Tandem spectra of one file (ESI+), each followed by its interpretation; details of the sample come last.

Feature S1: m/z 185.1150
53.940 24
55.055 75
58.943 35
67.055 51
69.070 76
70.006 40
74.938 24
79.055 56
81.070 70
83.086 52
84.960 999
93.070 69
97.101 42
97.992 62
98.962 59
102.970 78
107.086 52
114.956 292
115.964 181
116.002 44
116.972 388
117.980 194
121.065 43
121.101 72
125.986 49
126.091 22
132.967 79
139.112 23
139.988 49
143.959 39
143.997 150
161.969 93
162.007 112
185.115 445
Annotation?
Likely inorganic or metal-containing ion. A better scan would help confirm this. Retention 218 s.

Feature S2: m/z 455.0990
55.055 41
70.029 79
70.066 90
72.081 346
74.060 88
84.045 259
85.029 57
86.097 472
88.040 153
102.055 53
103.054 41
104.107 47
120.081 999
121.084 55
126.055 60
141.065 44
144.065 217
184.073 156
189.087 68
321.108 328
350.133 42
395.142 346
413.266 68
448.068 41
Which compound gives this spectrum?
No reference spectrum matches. Formula: undetermined. Small ions: 102.055 C4H8NO2+, 88.040 C3H6NO2+, 86.097 C5H12N+, 85.029 C4H5O2+, 84.045 C4H6NO+, 74.060 C3H8NO+, 72.081 C4H10N+, 70.066 C4H8N+, 70.029 C3H4NO+. Often a marker: 84.045 (glutamate or glutamine fragment); isomers are possible. Retention 219 s.

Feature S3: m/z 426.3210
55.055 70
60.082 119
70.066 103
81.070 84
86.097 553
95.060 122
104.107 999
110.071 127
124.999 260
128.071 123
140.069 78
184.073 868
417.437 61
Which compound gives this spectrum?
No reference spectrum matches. Formula: undetermined. Small ions: 104.107 C5H14NO+, 95.060 C5H7N2+, 86.097 C5H12N+, 81.070 C6H9+, 70.066 C4H8N+, 60.082 C3H10N+, 55.055 C4H7+. Often a marker: 104.107 (choline); isomers are possible. Retention 219 s.

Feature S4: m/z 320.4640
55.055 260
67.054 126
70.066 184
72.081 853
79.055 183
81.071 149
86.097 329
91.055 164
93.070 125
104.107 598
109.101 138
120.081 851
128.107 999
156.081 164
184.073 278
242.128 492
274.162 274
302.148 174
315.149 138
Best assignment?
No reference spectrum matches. Formula: undetermined. Small ions: 120.081 C8H10N+, 104.107 C5H14NO+, 93.070 C7H9+, 91.055 C7H7+, 86.097 C5H12N+, 81.071 C6H9+, 79.055 C6H7+, 72.081 C4H10N+, 70.066 C4H8N+, 67.054 C5H7+, 55.055 C4H7+. Often a marker: 120.081 (phenylalanine immonium), 104.107 (choline), 91.055 (benzyl or tropylium); isomers are possible. Retention 220 s.

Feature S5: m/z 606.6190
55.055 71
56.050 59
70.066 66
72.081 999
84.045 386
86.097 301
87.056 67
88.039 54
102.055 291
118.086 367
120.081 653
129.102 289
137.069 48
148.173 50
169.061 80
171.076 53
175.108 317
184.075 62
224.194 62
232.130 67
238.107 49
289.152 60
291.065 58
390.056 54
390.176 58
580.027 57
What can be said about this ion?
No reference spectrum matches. Tentative formulas, best first: C40H80NO2+ 0.65. Under C40H80NO2+: fragments: 120.081 C8H10N+, 118.086 C5H12NO2+, 102.055 C4H8NO2+, 88.039 C3H6NO2+, 86.097 C5H12N+, 84.045 C4H6NO+, 72.081 C4H10N+, 70.066 C4H8N+, 56.050 C3H6N+, 55.055 C4H7+. Retention 220 s.

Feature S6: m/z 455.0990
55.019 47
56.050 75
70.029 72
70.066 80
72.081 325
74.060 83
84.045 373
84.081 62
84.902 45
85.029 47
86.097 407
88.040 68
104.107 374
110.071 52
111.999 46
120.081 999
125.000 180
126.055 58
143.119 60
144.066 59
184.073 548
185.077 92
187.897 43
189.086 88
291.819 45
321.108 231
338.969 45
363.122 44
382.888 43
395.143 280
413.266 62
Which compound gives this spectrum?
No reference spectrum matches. Formula: undetermined. Small ions: 144.066 C6H10NO3+, 104.107 C5H14NO+, 88.040 C3H6NO2+, 86.097 C5H12N+, 84.081 C5H10N+, 84.045 C4H6NO+, 74.060 C3H8NO+, 72.081 C4H10N+, 70.066 C4H8N+, 70.029 C3H4NO+, 56.050 C3H6N+. Often a marker: 104.107 (choline), 84.045 (glutamate or glutamine fragment); isomers are possible. Retention 220 s.

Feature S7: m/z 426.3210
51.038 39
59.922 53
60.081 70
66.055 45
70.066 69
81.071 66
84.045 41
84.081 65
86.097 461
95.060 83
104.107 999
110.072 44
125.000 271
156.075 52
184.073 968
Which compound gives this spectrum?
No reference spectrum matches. Formula: undetermined. Small ions: 104.107 C5H14NO+, 95.060 C5H7N2+, 86.097 C5H12N+, 84.081 C5H10N+, 81.071 C6H9+, 70.066 C4H8N+, 60.081 C3H10N+. Often a marker: 104.107 (choline); isomers are possible. Retention 221 s.

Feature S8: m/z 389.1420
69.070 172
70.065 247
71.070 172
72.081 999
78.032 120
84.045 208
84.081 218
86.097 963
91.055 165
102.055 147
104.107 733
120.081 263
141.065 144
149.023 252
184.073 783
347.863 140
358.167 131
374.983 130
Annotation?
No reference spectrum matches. Formula: undetermined. Small ions: 104.107 C5H14NO+, 102.055 C4H8NO2+, 91.055 C7H7+, 86.097 C5H12N+, 84.081 C5H10N+, 84.045 C4H6NO+, 72.081 C4H10N+, 70.065 C4H8N+, 69.070 C5H9+. Often a marker: 104.107 (choline), 91.055 (benzyl or tropylium), 84.081 (lysine or pipecolate immonium); isomers are possible. Retention 221 s.

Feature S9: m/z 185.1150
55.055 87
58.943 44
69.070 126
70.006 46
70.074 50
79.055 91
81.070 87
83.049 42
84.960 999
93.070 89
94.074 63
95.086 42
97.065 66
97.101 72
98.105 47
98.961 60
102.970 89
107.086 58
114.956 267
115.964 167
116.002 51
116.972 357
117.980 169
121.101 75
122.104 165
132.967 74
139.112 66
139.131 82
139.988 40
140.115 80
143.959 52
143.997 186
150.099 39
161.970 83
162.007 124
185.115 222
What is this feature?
Likely inorganic or metal-containing ion. A better scan would help confirm this. Retention 221 s.

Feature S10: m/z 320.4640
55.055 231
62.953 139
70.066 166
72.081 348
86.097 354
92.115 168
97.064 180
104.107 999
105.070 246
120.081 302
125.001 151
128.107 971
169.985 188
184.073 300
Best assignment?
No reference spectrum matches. Formula: undetermined. Small ions: 104.107 C5H14NO+, 86.097 C5H12N+, 72.081 C4H10N+, 70.066 C4H8N+, 55.055 C4H7+. Often a marker: 104.107 (choline), 70.066 (proline immonium); isomers are possible. Retention 221 s.

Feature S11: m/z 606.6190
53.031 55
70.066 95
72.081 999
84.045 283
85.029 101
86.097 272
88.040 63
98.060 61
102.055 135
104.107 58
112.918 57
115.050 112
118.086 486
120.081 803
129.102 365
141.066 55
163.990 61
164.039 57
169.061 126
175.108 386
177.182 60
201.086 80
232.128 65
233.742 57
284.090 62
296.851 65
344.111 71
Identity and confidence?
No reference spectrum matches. Tentative formulas, best first: C40H80NO2+ 0.38. Small ions: 118.086 C5H12NO2+, 104.107 C5H14NO+, 102.055 C4H8NO2+, 88.040 C3H6NO2+, 86.097 C5H12N+, 85.029 C4H5O2+, 84.045 C4H6NO+, 72.081 C4H10N+, 70.066 C4H8N+. Often a marker: 86.097 (leucine or isoleucine immonium), 84.045 (glutamate or glutamine fragment); isomers are possible. Retention 221 s.

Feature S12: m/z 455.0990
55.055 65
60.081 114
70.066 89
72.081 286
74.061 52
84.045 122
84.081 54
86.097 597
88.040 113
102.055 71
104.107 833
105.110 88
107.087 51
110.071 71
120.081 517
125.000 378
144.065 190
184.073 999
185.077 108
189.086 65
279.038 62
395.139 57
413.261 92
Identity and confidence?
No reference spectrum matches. Formula: undetermined. Small ions: 104.107 C5H14NO+, 102.055 C4H8NO2+, 88.040 C3H6NO2+, 86.097 C5H12N+, 84.081 C5H10N+, 84.045 C4H6NO+, 74.061 C3H8NO+, 72.081 C4H10N+, 70.066 C4H8N+, 60.081 C3H10N+, 55.055 C4H7+. Often a marker: 104.107 (choline); isomers are possible. Retention 222 s.

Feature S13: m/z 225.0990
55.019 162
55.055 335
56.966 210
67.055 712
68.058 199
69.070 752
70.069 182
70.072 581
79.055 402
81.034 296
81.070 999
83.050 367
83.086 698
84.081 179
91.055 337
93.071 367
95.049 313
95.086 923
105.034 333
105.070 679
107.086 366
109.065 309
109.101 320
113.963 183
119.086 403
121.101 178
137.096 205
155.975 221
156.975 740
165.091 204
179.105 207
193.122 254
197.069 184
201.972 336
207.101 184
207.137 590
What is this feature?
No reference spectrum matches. Tentative formulas, best first: C9H13N4O3+ 0.12. Mass differences fit C2H4 to 197.069, C2H8NO4P to 84.081. Small ions: 119.086 C9H11+, 107.086 C8H11+, 105.070 C8H9+, 95.086 C7H11+, 93.071 C7H9+, 91.055 C7H7+, 84.081 C5H10N+, 83.086 C6H11+, 81.070 C6H9+, 79.055 C6H7+, 69.070 C5H9+, 67.055 C5H7+, 55.055 C4H7+, 55.019 C3H3O+. Often a marker: 91.055 (benzyl or tropylium), 84.081 (lysine or pipecolate immonium); isomers are possible. Retention 222 s.

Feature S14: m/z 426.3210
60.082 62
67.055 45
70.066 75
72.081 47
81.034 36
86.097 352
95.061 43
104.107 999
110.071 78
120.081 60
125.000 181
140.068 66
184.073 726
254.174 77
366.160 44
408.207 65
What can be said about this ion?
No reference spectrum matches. Formula: undetermined. Small ions: 104.107 C5H14NO+, 86.097 C5H12N+, 70.066 C4H8N+, 60.082 C3H10N+. Often a marker: 104.107 (choline); isomers are possible. Retention 222 s.

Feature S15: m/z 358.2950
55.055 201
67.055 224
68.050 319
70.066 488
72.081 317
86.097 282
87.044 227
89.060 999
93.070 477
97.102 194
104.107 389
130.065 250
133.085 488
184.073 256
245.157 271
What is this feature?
Best ion formula, uncertain: C20H40NO4+. Retention 222 s.
Peaks:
55.055 C4H7+
67.055 C5H7+
68.050 C4H6N+
70.066 C4H8N+
72.081 C4H10N+
86.097 C5H12N+
87.044 C4H7O2+
93.070 C7H9+
97.102 C7H13+
104.107 C5H14NO+
130.065 C9H8N+

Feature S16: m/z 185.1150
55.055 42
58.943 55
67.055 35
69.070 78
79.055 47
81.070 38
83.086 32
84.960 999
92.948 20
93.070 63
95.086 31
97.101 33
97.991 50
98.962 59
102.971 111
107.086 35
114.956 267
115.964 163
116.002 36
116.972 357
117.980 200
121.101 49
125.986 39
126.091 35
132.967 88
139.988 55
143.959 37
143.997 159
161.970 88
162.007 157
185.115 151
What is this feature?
Likely inorganic or metal-containing ion. A better scan would help confirm this. Retention 222 s.

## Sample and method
Organism or sample type: Papio
MS platform: Q Exactive
Preparation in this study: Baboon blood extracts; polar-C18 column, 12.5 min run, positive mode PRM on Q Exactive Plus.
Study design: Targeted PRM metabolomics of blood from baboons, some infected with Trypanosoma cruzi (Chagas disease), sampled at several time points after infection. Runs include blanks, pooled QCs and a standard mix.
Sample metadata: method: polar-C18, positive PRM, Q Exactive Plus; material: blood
Study: Massive UTEP BB Pos PRM 04192019
